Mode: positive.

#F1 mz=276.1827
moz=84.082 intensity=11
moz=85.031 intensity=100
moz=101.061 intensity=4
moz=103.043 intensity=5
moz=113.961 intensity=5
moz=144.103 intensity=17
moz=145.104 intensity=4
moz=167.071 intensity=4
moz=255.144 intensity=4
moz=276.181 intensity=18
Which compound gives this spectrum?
Composition C13H26NO5+; not identified further. A better scan would help confirm this. Much of the strong signal is not assigned to this ion. tR 2.3 min.

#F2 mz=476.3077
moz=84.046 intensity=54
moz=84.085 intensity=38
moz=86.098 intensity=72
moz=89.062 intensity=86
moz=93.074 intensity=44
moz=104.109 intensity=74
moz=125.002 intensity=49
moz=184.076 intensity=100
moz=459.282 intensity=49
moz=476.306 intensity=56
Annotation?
Mass differences fit NH3 to 459.282. tR 2.4 min.

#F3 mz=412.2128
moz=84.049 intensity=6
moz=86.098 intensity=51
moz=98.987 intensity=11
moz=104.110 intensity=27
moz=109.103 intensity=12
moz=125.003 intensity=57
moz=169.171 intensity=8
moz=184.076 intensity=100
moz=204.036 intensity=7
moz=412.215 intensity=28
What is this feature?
Ion C17H35NO8P+, likely [M+H]+ of C17H34NO8P; structure open. A better scan would help confirm this. tR 2.5 min.
Fragment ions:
- 184.076: C12H10NO+

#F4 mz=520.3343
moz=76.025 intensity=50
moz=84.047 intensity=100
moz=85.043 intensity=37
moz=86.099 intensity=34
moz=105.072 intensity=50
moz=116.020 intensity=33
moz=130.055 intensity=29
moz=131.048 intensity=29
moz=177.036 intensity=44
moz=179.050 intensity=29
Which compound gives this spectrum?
Best ion formula, uncertain: C22H50NO12+. A better scan would help confirm this. Much of the strong signal is not assigned to this ion. tR 2.5 min.

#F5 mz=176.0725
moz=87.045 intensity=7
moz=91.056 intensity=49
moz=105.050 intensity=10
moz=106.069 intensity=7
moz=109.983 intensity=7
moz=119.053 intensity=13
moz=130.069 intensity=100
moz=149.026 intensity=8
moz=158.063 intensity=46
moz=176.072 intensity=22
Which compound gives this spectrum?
Composition C10H10NO2+; not identified further. A better scan would help confirm this. tR 2.2 min.

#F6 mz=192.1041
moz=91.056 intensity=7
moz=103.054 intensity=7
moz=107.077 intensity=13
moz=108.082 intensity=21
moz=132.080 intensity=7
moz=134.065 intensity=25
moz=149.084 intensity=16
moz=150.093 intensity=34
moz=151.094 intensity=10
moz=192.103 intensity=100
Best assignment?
Composition C11H14NO2+; not identified further. A better scan would help confirm this. tR 2.5 min.

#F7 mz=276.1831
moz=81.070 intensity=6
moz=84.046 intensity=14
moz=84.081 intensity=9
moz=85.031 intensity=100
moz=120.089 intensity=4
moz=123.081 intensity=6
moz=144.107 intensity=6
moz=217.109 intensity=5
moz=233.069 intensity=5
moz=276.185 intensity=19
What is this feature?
Composition C13H26NO5+; not identified further. A better scan would help confirm this. Much of the strong signal is not assigned to this ion. tR 2.3 min.

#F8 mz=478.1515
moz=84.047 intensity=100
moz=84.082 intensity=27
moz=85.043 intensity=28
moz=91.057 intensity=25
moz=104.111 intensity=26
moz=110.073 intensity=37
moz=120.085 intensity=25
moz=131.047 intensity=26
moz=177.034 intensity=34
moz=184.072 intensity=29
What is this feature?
Fragments with one fitting formula: 84.082 C5H10N+. Commonly read as 84.082 (lysine or pipecolate immonium), though other structures fit. tR 2.4 min.

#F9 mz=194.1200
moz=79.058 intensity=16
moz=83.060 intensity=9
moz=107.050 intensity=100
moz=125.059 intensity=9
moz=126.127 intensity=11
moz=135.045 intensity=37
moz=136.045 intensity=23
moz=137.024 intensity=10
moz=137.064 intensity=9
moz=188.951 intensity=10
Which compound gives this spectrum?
Mass differences fit C3H9N to 135.045. tR 2.2 min.

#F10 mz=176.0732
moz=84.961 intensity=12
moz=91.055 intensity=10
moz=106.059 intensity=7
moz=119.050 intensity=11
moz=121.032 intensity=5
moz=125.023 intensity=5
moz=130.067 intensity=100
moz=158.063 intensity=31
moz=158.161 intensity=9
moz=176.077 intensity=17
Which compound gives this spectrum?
Mass differences fit H2O to 158.063, CH2O2 to 130.067. Ranked ion formulas (unconfirmed): C7H14NO2S+, score 0.85. Top candidate: [M+H]+ of C7H13NO2S. Assuming C7H14NO2S+: fragments: 158.063 C7H12NOS+, 130.067 C6H12NS+, 121.032 C4H9O2S+, 91.055 C7H7+. tR 2.2 min.

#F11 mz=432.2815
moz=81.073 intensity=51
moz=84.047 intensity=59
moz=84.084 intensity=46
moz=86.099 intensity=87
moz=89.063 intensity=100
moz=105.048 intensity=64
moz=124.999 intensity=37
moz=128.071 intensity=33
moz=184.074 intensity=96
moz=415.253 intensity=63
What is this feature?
Mass differences fit NH3 to 415.253. tR 2.4 min.

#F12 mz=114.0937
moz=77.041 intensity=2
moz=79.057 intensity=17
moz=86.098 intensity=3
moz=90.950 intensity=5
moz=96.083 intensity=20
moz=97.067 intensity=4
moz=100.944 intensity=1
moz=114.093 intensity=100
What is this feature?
Mass differences fit NH3 to 97.067, H2O to 96.083, CO to 86.098, H2O + NH3 to 79.057. tR 2.3 min.

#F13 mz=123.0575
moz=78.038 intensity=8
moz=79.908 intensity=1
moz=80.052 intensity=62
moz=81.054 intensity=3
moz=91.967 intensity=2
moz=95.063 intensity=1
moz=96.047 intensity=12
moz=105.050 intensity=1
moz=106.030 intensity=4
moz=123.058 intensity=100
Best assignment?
Mass differences fit HCN to 96.047, HNCO to 80.052. tR 2.2 min.

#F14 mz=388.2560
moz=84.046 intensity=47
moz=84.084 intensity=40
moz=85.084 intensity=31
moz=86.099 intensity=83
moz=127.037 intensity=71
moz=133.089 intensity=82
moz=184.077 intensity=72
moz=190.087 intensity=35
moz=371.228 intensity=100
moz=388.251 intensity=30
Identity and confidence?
Mass differences fit NH3 to 371.228. Fragments with one fitting formula: 84.046 C4H6NO+. Commonly read as 84.046 (glutamate or glutamine fragment), though other structures fit. tR 2.4 min.

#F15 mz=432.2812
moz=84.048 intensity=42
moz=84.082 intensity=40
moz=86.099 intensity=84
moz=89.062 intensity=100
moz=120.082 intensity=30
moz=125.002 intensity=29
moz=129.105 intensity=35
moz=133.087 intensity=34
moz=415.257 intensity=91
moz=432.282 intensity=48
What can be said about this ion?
Best ion formula, uncertain: C18H42NO10+. This spectrum alone may not be enough to confirm it. Much of the strong signal is not assigned to this ion. tR 2.4 min.

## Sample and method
Source: Mus musculus
MS platform: maXis
Study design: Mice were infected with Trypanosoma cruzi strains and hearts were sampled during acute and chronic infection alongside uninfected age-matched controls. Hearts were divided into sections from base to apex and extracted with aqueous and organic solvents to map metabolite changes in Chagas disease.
Run details: health: uninfected control; material: heart tissue
Title: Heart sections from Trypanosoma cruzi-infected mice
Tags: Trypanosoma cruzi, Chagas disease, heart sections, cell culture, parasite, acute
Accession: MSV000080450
